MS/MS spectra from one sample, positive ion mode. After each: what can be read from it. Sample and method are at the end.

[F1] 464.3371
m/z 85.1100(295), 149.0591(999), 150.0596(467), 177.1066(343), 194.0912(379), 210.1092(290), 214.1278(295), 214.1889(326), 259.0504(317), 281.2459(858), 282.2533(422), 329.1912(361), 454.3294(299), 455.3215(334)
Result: Tentative composition C27H46NO5+. Much of the strong signal is not assigned to this ion. Retention time: 8.7 min.

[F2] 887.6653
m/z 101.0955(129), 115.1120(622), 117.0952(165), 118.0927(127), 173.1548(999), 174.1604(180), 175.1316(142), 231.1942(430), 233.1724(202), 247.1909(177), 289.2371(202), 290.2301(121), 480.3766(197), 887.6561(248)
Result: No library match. No formula scored well. By mass alone: 173.1548 C10H21O2+. Retention time: 8.1 min.

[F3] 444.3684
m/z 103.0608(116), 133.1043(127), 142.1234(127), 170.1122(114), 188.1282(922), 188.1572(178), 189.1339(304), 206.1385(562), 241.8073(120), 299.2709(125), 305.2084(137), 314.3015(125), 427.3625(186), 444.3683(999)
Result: Tentative composition C25H50NO5+. Retention time: 7.8 min.

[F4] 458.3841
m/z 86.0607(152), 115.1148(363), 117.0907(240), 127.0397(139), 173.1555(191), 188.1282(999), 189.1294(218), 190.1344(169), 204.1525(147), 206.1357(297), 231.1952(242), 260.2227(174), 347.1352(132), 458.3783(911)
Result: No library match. No formula scored well. By mass alone: 86.0607 C4H8NO+. Retention time: 8.1 min.

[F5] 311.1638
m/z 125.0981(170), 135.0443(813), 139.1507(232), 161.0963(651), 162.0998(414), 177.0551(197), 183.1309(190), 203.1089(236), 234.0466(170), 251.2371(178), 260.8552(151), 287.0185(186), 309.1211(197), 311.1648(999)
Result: [M+H]+ of C20H22O3; a weak lead is Avobenzone, COc1ccc(C(=O)CC(=O)c2ccc(C(C)(C)C)cc2)cc1 or something close to it. Retention time: 7.7 min.

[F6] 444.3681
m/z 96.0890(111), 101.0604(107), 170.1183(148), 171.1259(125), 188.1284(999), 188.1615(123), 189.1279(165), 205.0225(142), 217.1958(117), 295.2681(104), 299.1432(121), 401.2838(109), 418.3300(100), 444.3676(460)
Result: Tentative composition C25H50NO5+. Confidence 0.63. Retention time: 7.8 min.
Annotated peaks: 101.0604: C5H9O2+; 170.1183: C9H16NO2+; 188.1284: C9H18NO3+; 189.1279: C13H17O+; 217.1958: C16H25+; 444.3676: C25H50NO5+ (precursor)

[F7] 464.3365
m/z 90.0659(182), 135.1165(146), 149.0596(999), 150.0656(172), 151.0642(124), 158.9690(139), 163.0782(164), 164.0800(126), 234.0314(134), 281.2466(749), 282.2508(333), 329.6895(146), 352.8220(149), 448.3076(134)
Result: Tentative composition C27H46NO5+. Retention time: 8.6 min.

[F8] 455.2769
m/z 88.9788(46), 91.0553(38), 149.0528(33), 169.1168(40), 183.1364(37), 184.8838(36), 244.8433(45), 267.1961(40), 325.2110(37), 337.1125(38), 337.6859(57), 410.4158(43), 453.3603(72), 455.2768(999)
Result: Tentative composition C26H40NaO5+. This ion alone may not settle the call. Retention time: 8.4 min.

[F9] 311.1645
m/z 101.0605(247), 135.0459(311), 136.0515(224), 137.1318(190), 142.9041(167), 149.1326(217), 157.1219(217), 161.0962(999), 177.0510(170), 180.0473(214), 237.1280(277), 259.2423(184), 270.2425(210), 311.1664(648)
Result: [M+H]+ of C20H22O3; best candidate, uncertain: Avobenzone, COc1ccc(C(=O)CC(=O)c2ccc(C(C)(C)C)cc2)cc1. Confidence 0.62. Retention time: 7.8 min.
Structure candidates for C20H22O3 [M+H]+, most likely first: Avobenzone, COc1ccc(C(=O)CC(=O)c2ccc(C(C)(C)C)cc2)cc1: 0.62; COc1ccc(C(O)=CC(=O)c2ccc(C(C)(C)C)cc2)cc1: 0.04; other: 0.34
Annotated peaks: 101.0605: C5H9O2+; 137.1318: C10H17+ loss of C10H6O3; 149.1326: C11H17+ loss of C9H6O3; 157.1219: C9H17O2+ loss of C11H6O; 161.0962: C11H13O+ loss of C9H10O2; 237.1280: C17H17O+ loss of C3H6O2; 311.1664: C20H23O3+ (precursor)

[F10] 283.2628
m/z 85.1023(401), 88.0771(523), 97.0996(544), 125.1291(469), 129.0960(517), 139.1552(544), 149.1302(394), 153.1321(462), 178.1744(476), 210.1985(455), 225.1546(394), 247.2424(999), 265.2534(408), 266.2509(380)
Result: Ion formula C18H35O2+; adduct and structure open. Much of the strong signal is not assigned to this ion. Retention time: 8.0 min.

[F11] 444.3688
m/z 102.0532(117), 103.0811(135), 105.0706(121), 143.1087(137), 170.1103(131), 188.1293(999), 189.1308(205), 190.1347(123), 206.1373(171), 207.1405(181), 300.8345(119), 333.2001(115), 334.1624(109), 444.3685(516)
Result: Tentative composition C25H50NO5+. Retention time: 7.8 min.

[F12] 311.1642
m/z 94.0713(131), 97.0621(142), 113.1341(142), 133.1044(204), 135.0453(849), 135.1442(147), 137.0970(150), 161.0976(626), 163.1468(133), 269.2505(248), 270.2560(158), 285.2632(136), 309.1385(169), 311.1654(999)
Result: [M+H]+ of C20H22O3; best candidate, uncertain: Avobenzone, COc1ccc(C(=O)CC(=O)c2ccc(C(C)(C)C)cc2)cc1. Retention time: 7.7 min.

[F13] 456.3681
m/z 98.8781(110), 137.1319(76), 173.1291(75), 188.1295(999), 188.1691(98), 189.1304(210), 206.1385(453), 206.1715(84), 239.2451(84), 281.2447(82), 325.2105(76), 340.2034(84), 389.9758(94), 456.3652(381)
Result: Tentative composition C26H50NO5+. Confidence 0.54. Retention time: 7.7 min.
Annotated peaks: 137.1319: C10H17+; 188.1295: C9H18NO3+; 206.1385: C9H20NO4+; 281.2447: C18H33O2+ loss of C8H17NO3; 456.3652: C26H50NO5+ (precursor)

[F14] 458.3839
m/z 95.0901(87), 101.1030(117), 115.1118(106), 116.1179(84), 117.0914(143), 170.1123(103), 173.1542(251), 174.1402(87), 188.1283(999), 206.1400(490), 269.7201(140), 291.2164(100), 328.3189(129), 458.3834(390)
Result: Tentative composition C26H52NO5+. Confidence 0.55. Retention time: 8.1 min.
Annotated peaks: 115.1118: C7H15O+; 117.0914: C6H13O2+; 173.1542: C10H21O2+; 188.1283: C9H18NO3+; 206.1400: C9H20NO4+; 291.2164: C15H31O5+ loss of C11H21N; 328.3189: C20H42NO2+ loss of C6H10O3; 458.3834: C26H52NO5+ (precursor)

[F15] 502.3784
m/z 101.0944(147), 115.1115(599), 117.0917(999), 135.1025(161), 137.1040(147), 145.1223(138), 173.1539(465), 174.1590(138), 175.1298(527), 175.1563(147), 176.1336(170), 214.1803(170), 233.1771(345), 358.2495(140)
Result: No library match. No formula scored well. Retention time: 8.5 min.

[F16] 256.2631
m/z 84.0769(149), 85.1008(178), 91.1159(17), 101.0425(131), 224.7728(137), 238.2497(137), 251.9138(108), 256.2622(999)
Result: Tentative composition C16H34NO+. Retention time: 8.1 min.

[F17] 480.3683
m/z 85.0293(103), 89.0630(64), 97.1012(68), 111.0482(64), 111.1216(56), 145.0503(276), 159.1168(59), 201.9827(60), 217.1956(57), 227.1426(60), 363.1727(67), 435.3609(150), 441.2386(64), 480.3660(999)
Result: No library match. No formula scored well. By mass alone: 159.1168 C12H15+, 97.1012 C7H13+, 85.0293 C4H5O2+. Retention time: 8.1 min.

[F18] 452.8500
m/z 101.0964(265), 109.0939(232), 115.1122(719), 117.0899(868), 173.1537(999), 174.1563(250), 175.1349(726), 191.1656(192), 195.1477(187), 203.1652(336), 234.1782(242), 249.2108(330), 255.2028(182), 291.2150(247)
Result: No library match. No formula scored well. Retention time: 8.1 min.

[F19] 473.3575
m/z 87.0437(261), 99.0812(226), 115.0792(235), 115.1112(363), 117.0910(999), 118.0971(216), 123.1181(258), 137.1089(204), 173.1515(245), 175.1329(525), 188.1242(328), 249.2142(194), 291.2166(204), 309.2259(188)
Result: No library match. No formula scored well. By mass alone: 123.1181 C9H15+, 87.0437 C4H7O2+. Retention time: 8.3 min.

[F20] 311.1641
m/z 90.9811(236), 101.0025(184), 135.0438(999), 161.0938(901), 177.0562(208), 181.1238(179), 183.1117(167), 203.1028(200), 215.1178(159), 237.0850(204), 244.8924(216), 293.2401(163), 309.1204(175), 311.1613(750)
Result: [M+H]+ of C20H22O3; best candidate, uncertain: Avobenzone, COc1ccc(C(=O)CC(=O)c2ccc(C(C)(C)C)cc2)cc1. Much of the strong signal is not assigned to this ion. Retention time: 7.8 min.

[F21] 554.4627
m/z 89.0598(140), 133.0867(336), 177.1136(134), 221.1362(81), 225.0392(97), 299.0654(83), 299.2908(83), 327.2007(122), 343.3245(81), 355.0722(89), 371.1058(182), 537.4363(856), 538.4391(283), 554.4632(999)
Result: [M+NH4]+ of C29H60O8; a weak lead is CCCCCCCCCCCCCCCOCCOCCOCCOCCOCCOCCOCCO or something close to it. Confidence 0.59. Retention time: 7.9 min.
Structure candidates for C29H60O8 [M+NH4]+, most likely first: CCCCCCCCCCCCCCCOCCOCCOCCOCCOCCOCCOCCO: 0.59; other: 0.41
Annotated peaks: 327.2007: C14H31O8+; 537.4363: C29H61O8+ loss of NH3; 554.4632: C29H64NO8+ (precursor)

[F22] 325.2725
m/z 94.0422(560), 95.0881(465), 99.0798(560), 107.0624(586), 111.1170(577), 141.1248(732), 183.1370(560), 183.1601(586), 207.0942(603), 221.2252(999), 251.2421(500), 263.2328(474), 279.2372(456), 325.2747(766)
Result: Tentative composition C20H37O3+. This scan alone may not settle the call. Much of the strong signal is not assigned to this ion. Retention time: 7.8 min.

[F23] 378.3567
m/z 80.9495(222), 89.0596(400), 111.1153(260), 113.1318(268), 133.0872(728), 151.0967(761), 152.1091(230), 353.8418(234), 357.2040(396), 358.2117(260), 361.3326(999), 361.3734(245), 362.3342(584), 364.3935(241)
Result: Tentative composition C21H48NO4+. This scan alone may not settle the call. Much of the strong signal is not assigned to this ion. Retention time: 8.0 min.

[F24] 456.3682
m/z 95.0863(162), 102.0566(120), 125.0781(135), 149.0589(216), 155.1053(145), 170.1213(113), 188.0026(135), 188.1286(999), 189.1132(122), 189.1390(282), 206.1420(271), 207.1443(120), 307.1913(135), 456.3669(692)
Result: Tentative composition C26H50NO5+. Confidence 0.57. Retention time: 7.7 min.
Annotated peaks: 95.0863: C7H11+; 149.0589: C9H9O2+; 155.1053: C9H15O2+; 188.1286: C9H18NO3+; 189.1132: C9H17O4+; 456.3669: C26H50NO5+ (precursor)

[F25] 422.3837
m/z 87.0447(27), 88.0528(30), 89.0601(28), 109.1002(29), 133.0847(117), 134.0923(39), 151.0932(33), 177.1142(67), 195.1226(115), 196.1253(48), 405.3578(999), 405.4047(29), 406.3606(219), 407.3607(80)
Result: [M+NH4]+ of C23H48O5; a weak lead is 2-[2-[2-(2-pentadecoxyethoxy)ethoxy]ethoxy]ethanol, CCCCCCCCCCCCCCCOCCOCCOCCOCCO or something close to it. Class: Organooxygen compounds. Confidence 0.62. Retention time: 8.0 min.
Structure candidates for C23H48O5 [M+NH4]+, most likely first: 2-[2-[2-(2-pentadecoxyethoxy)ethoxy]ethoxy]ethanol, CCCCCCCCCCCCCCCOCCOCCOCCOCCO: 0.62; other: 0.38
Annotated peaks: 195.1226: C8H19O5+; 405.3578: C23H49O5+ loss of NH3

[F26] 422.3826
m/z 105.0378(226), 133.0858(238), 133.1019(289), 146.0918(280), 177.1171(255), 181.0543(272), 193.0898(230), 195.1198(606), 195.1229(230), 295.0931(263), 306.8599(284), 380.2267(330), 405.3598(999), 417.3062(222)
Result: Tentative composition C23H52NO5+. This scan alone may not settle the call. Much of the strong signal is not assigned to this ion. Retention time: 8.0 min.

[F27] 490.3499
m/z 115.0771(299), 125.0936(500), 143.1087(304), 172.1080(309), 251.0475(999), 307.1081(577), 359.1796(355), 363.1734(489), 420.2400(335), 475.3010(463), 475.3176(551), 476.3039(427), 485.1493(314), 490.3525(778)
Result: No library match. No formula scored well. Retention time: 7.7 min.

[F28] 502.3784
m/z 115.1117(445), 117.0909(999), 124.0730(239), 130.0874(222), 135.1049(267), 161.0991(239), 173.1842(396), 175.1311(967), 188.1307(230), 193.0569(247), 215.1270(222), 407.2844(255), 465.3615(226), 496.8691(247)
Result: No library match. No formula scored well. By mass alone: 130.0874 C6H12NO2+. Retention time: 8.6 min.

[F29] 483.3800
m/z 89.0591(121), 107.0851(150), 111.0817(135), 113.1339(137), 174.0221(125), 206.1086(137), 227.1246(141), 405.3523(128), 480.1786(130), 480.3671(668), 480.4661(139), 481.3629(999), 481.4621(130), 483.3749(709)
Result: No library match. No formula scored well. By mass alone: 111.0817 C7H11O+, 89.0591 C4H9O2+. Retention time: 8.1 min.

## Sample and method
Source: Homo sapiens
Instrument: maXis
Study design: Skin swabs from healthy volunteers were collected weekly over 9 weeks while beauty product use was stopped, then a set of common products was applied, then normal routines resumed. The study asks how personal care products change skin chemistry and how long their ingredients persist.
Sample: method: C18 positive ESI, maXis Q-TOF; clinical group: healthy; time: week 5.5; material: skin swab, Face; treatment: common beauty products applied
Study: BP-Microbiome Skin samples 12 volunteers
